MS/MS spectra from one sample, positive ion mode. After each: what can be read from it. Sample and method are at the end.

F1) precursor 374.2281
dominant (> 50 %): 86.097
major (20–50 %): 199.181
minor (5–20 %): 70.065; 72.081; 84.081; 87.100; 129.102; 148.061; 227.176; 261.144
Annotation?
Tentatively Ile-Ile-Glu, CCC(C)C(N)C(=O)NC(C(=O)NC(CCC(=O)O)C(=O)O)C(C)CC or a related isomer (C17H31N3O6, [M+H]+). Observed at 91 s.
Structure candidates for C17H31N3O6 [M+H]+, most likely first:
  Ile-Ile-Glu, CCC(C)C(N)C(=O)NC(C(=O)NC(CCC(=O)O)C(=O)O)C(C)CC (0.16)
  Leu-Leu-Glu, CC(C)CC(N)C(=O)NC(CC(C)C)C(=O)NC(CCC(=O)O)C(=O)O (0.10)
  Ile-Leu-Glu, CCC(C)C(N)C(=O)NC(CC(C)C)C(=O)NC(CCC(=O)O)C(=O)O (0.07)
  Leu-Ile-Glu, CCC(C)C(NC(=O)C(N)CC(C)C)C(=O)NC(CCC(=O)O)C(=O)O (0.05)
  none of these (0.62)
Fragment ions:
  70.065 C4H8N+
  72.081 C4H10N+
  84.081 C5H10N+
  86.097 C5H12N+
  129.102 C6H13N2O+
  148.061 C5H10NO4+
  199.181 C11H23N2O+
  227.176 C12H23N2O2+
  261.144 C11H21N2O5+

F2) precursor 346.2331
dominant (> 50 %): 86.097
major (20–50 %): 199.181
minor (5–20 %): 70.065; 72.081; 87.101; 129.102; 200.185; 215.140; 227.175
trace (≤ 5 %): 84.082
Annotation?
Tentatively Leu-Leu-Thr, CC(C)CC(N)C(=O)NC(CC(C)C)C(=O)NC(C(=O)O)C(C)O or a related isomer (C16H31N3O5, [M+H]+). Likely class: Polypeptides. Observed at 93 s.
Fragment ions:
  70.065 C4H8N+
  72.081 C4H10N+
  84.082 C5H10N+
  86.097 C5H12N+
  129.102 C6H13N2O+
  199.181 C11H23N2O+
  215.140 C10H19N2O3+
  227.175 C12H23N2O2+

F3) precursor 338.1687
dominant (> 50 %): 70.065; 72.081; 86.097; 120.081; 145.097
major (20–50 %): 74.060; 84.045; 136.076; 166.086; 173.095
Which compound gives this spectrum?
Tentatively Ala-Thr-Phe, CC(N)C(=O)NC(C(=O)NC(Cc1ccccc1)C(=O)O)C(C)O or a related isomer (C16H23N3O5, [M+H]+). Observed at 95 s.
Structure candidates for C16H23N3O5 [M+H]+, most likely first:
  Ala-Thr-Phe, CC(N)C(=O)NC(C(=O)NC(Cc1ccccc1)C(=O)O)C(C)O (0.11)
  Thr-Ala-Phe, CC(NC(=O)C(N)C(C)O)C(=O)NC(Cc1ccccc1)C(=O)O (0.04)
  none of these (0.85)
Fragment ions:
  70.065 C4H8N+
  72.081 C4H10N+
  74.060 C3H8NO+
  84.045 C4H6NO+
  86.097 C5H12N+
  120.081 C8H10N+
  136.076 C8H10NO+
  145.097 C6H13N2O2+
  166.086 C9H12NO2+
  173.095 C10H11N3+•

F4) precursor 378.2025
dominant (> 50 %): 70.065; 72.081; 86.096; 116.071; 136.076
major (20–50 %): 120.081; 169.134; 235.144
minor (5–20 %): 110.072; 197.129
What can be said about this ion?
Tentatively Val-Tyr-Pro, CC(C)C(N)C(=O)NC(Cc1ccc(O)cc1)C(=O)N1CCCC1C(=O)O or a related isomer (C19H27N3O5, [M+H]+). Observed at 96 s.
Structure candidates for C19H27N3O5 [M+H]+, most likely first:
  Val-Tyr-Pro, CC(C)C(N)C(=O)NC(Cc1ccc(O)cc1)C(=O)N1CCCC1C(=O)O (0.25)
  Tyr-Val-Pro, CC(C)C(NC(=O)C(N)Cc1ccc(O)cc1)C(=O)N1CCCC1C(=O)O (0.21)
  none of these (0.54)
Fragment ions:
  70.065 C4H8N+
  72.081 C4H10N+
  86.096 C5H12N+
  110.072 C5H8N3+
  116.071 C5H10NO2+
  120.081 C8H10N+
  136.076 C8H10NO+
  169.134 C9H17N2O+
  197.129 C10H17N2O2+
  235.144 C13H19N2O2+

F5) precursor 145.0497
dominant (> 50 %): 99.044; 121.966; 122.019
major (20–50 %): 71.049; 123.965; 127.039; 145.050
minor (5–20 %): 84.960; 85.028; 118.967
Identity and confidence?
Composition C6H9O4+; not identified further. This scan alone may not settle the call. Observed at 96 s.
Fragment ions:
  71.049 C4H7O+ loss of C2H2O3
  85.028 C4H5O2+ loss of C2H4O2
  99.044 C5H7O2+ loss of CH2O2
  127.039 C6H7O3+ loss of H2O
  145.050 C6H9O4+ precursor

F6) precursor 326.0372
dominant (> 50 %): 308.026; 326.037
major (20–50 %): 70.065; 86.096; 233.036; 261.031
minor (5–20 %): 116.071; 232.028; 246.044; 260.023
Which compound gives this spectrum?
[M+H]+ of C11H11N5O3S2, probably Urothion, CSc1c(C(O)CO)sc2nc3nc(N)[nH]c(=O)c3nc12. Likely class: Pteridines and derivatives. Observed at 97 s.
Structure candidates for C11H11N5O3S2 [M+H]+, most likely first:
  Urothion, CSc1c(C(O)CO)sc2nc3nc(N)[nH]c(=O)c3nc12 (0.77)
  none of these (0.23)
Fragment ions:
  70.065 C4H8N+
  232.028 C9H6N5OS+ loss of C2H6O2S
  233.036 C9H7N5OS+•
  246.044 C10H8N5OS+ loss of CH4O2S
  260.023 C10H6N5O2S+ loss of CH6OS
  261.031 C10H7N5O2S+•
  308.026 C11H10N5O2S2+ loss of H2O
  326.037 C11H12N5O3S2+ precursor

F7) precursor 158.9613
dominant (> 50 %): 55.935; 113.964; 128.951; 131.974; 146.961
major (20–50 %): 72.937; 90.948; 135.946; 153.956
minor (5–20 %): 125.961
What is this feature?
Likely inorganic or metal-containing ion. Observed at 97 s.

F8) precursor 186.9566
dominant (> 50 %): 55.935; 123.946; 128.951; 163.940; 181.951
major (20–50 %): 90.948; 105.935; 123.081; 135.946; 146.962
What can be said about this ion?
Likely inorganic or metal-containing ion. Observed at 97 s.

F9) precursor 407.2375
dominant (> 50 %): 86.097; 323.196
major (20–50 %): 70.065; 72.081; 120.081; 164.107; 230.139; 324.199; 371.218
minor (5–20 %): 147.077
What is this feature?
Best ion formula, uncertain: C18H35N2O8+. Observed at 97 s.
Fragment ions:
  70.065 C4H8N+
  72.081 C4H10N+
  86.097 C5H12N+
  120.081 C8H10N+
  147.077 C5H11N2O3+
  164.107 C10H14NO+
  230.139 C11H20NO4+
  323.196 C17H27N2O4+ loss of CH8O4
  371.218 C18H31N2O6+ loss of 2 H2O

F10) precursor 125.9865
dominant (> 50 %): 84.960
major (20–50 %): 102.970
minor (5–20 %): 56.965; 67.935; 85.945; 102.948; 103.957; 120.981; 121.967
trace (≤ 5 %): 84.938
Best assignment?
Likely calcium adduct ion: CaC3H4NO2+. Observed at 98 s.

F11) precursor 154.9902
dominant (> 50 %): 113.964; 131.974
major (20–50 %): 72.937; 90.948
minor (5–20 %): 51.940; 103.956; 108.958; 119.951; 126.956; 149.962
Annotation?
Likely inorganic or metal-containing ion. Observed at 100 s.

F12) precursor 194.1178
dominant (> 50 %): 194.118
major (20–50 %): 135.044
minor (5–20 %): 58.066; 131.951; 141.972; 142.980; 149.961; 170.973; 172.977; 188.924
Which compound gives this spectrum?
Likely formula C11H15NO2 ([M+H]+, ion C11H16NO2+). Observed at 102 s.

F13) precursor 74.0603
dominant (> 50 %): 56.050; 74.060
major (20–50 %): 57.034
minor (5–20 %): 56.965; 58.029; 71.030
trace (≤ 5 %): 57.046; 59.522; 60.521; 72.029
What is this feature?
Likely formula C3H7NO ([M+H]+, ion C3H8NO+). Observed at 102 s.
Structure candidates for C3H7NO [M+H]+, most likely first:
  Aminoacetone, CC(=O)CN (0.27)
  Propanamide, CCC(N)=O (0.04)
  3-Aminopropanal, NCCC=O (0.03)
  none of these (0.66)
Fragment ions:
  56.050 C3H6N+ loss of H2O
  57.034 C3H5O+ loss of NH3
  58.029 C2H4NO+ loss of CH4
  74.060 C3H8NO+ precursor

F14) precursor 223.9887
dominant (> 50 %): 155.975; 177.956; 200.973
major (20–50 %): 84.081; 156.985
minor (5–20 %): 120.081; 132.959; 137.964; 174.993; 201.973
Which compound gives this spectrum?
Likely inorganic or metal-containing ion. Observed at 102 s.

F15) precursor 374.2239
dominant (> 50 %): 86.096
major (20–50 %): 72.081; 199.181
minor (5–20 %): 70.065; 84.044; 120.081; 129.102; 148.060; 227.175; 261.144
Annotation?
Fragments with one fitting formula: 120.081 C8H10N+, 86.096 C5H12N+, 84.044 C4H6NO+, 72.081 C4H10N+, 70.065 C4H8N+. Commonly read as 86.096 (leucine or isoleucine immonium), 70.065 (proline immonium), though other structures fit. Observed at 102 s.

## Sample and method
Organism or sample type: Mus musculus
Instrument: Q-Exactive
Study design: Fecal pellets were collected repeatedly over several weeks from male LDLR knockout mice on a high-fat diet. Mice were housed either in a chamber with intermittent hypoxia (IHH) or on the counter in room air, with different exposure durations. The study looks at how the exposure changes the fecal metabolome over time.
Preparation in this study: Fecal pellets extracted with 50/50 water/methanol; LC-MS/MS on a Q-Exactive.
Time: collection 9
Material: feces
Cage: 1
Treatment: intermittent hypoxia (IHH)
Extract: 50/50 water/methanol
Genotype: LDLR knockout
Dose: 8 weeks
Setting: In chamber
Medium: high-fat diet
Latitude and longitude as deposited: 32.84 N, 117.26 W
Dataset: Mouse Fecal Metabolites
Tags: Mouse, Fecal, Feces
